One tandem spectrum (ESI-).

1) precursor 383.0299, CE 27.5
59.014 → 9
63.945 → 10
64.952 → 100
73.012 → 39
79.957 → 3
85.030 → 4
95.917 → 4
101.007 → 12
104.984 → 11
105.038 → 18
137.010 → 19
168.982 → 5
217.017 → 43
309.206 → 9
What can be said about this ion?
Low-mass fragments fit 59.014 C2H3O2-. Tentative formulas, best first: C16H16ClN2O3S2- (score 0.21, explains 88%). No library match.

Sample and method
Species named by the depositors: Allium macrostemon
Instrument: Q Exactive
Dataset: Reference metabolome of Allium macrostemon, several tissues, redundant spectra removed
